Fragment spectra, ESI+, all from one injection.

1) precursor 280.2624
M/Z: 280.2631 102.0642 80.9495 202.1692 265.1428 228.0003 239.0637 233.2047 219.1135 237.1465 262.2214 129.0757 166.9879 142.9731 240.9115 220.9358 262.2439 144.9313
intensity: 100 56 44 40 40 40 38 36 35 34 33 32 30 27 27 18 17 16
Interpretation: Tentative composition C18H34NO+. This scan alone may not settle the call. Some main peaks are unassigned, so the spectrum may be mixed. Retention 300 s.

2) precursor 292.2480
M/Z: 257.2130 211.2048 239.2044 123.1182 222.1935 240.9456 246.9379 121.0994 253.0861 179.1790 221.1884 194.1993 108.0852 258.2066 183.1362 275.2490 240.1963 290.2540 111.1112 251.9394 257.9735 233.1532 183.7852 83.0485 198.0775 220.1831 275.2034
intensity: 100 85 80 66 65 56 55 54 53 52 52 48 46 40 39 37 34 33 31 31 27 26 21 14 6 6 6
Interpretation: Tentative composition C15H34NO4+. Some main peaks are unassigned, so the spectrum may be mixed. Retention 302 s.

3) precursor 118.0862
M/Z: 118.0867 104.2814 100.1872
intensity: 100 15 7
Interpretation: Tentative composition C5H12NO2+. This scan alone may not settle the call. Retention 304 s.

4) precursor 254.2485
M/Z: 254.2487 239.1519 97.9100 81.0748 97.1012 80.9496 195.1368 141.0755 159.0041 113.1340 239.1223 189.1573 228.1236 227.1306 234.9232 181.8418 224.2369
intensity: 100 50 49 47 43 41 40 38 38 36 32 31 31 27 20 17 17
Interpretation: Tentative composition C16H32NO+. This ion alone may not settle the call. Some main peaks are unassigned, so the spectrum may be mixed. Retention 304 s.

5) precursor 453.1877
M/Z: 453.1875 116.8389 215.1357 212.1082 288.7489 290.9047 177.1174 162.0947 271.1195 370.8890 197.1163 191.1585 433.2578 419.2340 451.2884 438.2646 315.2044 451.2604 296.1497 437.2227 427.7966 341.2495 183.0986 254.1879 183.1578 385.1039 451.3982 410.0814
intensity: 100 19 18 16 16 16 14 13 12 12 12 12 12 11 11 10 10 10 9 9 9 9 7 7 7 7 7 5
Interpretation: Tentative composition C24H30NaO7+. This ion alone may not settle the call. Some main peaks are unassigned, so the spectrum may be mixed. Retention 305 s.

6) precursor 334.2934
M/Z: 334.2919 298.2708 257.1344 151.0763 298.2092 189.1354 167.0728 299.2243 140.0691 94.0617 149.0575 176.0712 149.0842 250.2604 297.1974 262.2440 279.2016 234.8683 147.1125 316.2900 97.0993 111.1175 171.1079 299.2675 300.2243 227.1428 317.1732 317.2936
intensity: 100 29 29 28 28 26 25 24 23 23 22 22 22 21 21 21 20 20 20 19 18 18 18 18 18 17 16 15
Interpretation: Tentative composition C18H40NO4+. This ion alone may not settle the call. Some main peaks are unassigned, so the spectrum may be mixed. Retention 307 s.

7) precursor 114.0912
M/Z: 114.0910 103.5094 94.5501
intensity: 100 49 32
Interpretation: The ion is C6H12NO+. This scan alone may not settle the call. Retention 307 s.

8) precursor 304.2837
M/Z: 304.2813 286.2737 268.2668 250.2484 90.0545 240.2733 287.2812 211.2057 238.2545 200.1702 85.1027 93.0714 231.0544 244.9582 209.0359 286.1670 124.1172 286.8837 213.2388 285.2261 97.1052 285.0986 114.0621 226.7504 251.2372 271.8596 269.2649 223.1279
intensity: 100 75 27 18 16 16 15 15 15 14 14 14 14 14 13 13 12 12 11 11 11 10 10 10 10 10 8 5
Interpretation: Tentative composition C17H38NO3+. Retention 309 s.

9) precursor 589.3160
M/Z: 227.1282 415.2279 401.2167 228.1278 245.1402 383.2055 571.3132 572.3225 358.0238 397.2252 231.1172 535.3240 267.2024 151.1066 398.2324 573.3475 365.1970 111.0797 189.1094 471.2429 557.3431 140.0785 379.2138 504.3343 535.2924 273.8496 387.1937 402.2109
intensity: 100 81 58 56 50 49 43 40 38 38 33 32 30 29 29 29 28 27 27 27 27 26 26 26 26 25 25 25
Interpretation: Tentative composition C29H49O12+. This ion alone may not settle the call. Retention 311 s.
Assigned peaks: 571.3132: C29H47O11+ (loss of H2O); 535.2924: C29H43O9+ (loss of 3 H2O); 471.2429: C20H39O12+ (loss of C9H10); 401.2167: C20H33O8+ (loss of C9H16O4); 397.2252: C21H33O7+ (loss of C8H16O5); 383.2055: C20H31O7+; 379.2138: C21H31O6+; 365.1970: C20H29O6+; 245.1402: C12H21O5+; 231.1172: C18H15+; 227.1282: C12H19O4+; 111.0797: C7H11O+

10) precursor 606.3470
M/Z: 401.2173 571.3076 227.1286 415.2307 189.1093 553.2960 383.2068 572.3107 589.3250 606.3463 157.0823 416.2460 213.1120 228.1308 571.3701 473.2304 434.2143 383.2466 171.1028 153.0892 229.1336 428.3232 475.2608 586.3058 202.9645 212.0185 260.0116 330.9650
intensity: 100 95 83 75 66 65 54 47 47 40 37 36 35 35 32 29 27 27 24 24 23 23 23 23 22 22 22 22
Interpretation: The ion is C29H52NO12+. Likely class: Glycerolipids. This scan alone may not settle the call. Retention 312 s.
Assigned peaks: 606.3463: C29H52NO12+ precursor; 589.3250: C29H49O12+ (loss of NH3); 571.3076: C29H47O11+ (loss of H2O + NH3); 553.2960: C29H45O10+ (loss of 2 H2O + NH3); 416.2460: C17H38NO10+ (loss of C12H14O2); 415.2307: C21H35O8+ (loss of C8H17NO4); 401.2173: C20H33O8+; 383.2068: C20H31O7+; 227.1286: C12H19O4+; 213.1120: C11H17O4+; 212.0185: C8H6NO6+; 171.1028: C9H15O3+

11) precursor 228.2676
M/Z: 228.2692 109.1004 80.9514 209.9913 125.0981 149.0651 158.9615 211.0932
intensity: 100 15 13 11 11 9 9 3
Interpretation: Tentative composition C15H34N+. This scan alone may not settle the call. Retention 312 s.

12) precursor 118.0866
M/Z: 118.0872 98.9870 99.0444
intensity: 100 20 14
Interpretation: The ion is C5H12NO2+. This scan alone may not settle the call. Retention 313 s.

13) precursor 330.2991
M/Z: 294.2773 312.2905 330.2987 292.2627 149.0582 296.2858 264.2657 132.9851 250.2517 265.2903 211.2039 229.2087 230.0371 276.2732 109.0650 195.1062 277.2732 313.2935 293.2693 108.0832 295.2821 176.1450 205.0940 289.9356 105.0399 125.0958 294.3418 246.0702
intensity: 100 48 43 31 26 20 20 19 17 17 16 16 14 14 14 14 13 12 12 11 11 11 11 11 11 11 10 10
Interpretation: Tentative composition C19H40NO3+. Retention 314 s.

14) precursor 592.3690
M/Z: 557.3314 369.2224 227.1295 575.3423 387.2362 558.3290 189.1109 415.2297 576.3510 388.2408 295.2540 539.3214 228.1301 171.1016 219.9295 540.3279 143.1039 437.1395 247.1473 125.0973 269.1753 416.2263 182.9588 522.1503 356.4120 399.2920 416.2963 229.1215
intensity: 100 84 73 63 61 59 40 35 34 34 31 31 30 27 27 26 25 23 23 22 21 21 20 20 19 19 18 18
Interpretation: Tentative composition C29H54NO11+. This ion alone may not settle the call. Retention 317 s.
Assigned peaks: 575.3423: C29H51O11+ (loss of NH3); 558.3290: C28H48NO10+ (loss of CH6O); 557.3314: C29H49O10+ (loss of H2O + NH3); 539.3214: C29H47O9+ (loss of 2 H2O + NH3); 416.2263: C20H34NO8+ (loss of C9H20O3); 415.2297: C21H35O8+ (loss of C8H19NO3); 399.2920: C26H39O3+ (loss of C3H15NO8); 387.2362: C20H35O7+; 269.1753: C15H25O4+; 247.1473: C19H19+; 229.1215: C15H17O2+; 189.1109: C9H17O4+; 171.1016: C9H15O3+; 125.0973: C8H13O+

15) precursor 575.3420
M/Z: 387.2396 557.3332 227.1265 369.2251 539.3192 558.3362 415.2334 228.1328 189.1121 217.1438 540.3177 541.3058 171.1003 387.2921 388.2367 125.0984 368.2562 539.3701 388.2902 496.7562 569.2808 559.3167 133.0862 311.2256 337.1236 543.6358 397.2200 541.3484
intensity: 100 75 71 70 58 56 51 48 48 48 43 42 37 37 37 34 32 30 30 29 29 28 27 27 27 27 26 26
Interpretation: Ion C29H51O11+, likely [M+H]+ of C29H50O11; structure open. This scan alone may not settle the call. Retention 317 s.
Assigned peaks: 557.3332: C29H49O10+ (loss of H2O); 539.3192: C29H47O9+ (loss of 2 H2O); 415.2334: C21H35O8+ (loss of C8H16O3); 397.2200: C21H33O7+ (loss of C8H18O4); 387.2396: C20H35O7+ (loss of C9H16O4); 369.2251: C20H33O6+; 227.1265: C12H19O4+; 217.1438: C11H21O4+; 189.1121: C9H17O4+; 171.1003: C9H15O3+; 133.0862: C6H13O3+

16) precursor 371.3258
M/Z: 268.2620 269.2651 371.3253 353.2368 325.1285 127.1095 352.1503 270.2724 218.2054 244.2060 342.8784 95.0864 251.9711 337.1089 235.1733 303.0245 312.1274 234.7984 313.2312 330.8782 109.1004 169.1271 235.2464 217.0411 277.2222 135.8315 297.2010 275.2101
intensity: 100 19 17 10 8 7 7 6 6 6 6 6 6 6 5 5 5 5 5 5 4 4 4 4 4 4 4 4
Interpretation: Tentative composition C21H43N2O3+. Retention 319 s.
Assigned peaks: 371.3253: C21H43N2O3+ precursor; 268.2620: C17H34NO+ (loss of C4H9NO2); 109.1004: C8H13+; 95.0864: C7H11+

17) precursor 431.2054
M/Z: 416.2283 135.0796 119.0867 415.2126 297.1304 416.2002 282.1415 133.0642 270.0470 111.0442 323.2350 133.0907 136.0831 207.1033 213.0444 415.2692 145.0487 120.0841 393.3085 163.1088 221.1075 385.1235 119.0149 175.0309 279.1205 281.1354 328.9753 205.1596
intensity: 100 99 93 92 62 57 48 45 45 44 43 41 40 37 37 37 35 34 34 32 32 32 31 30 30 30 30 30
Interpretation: Tentative composition C24H31O7+. Retention 320 s.

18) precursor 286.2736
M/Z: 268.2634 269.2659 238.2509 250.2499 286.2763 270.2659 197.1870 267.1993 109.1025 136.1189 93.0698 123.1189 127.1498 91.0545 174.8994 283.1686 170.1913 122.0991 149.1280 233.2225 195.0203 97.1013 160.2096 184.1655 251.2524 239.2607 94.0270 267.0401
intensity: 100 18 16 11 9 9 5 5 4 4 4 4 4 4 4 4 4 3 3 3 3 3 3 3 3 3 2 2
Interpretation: Ion C17H36NO2+, likely [M+H]+ of C17H35NO2; structure open. This scan alone may not settle the call. Retention 320 s.
Assigned peaks: 286.2763: C17H36NO2+ precursor; 268.2634: C17H34NO+ (loss of H2O); 238.2509: C16H32N+ (loss of CH4O2); 109.1025: C8H13+ (loss of C9H23NO2)

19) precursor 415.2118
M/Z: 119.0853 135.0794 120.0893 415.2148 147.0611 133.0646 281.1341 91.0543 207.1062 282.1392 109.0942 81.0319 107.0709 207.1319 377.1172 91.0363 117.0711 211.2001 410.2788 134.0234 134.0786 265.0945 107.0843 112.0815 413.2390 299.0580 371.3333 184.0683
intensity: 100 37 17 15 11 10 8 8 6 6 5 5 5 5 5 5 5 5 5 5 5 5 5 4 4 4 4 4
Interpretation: Ion C24H31O6+, likely [M+H]+ of C24H30O6; structure open. Retention 321 s.
Assigned peaks: 415.2148: C24H31O6+ precursor; 281.1341: C22H17+ (loss of C2H14O6); 135.0794: C9H11O+; 133.0646: C9H9O+; 119.0853: C9H11+; 117.0711: C9H9+; 107.0843: C8H11+; 107.0709: C4H11O3+; 91.0543: C7H7+

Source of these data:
Organism or sample type: Homo sapiens
MS platform: maXis
Material: skin swab, Foot
Method: C18 positive ESI, maXis Q-TOF
Time: week 5.5
Clinical group: healthy
Treatment: common beauty products applied
Data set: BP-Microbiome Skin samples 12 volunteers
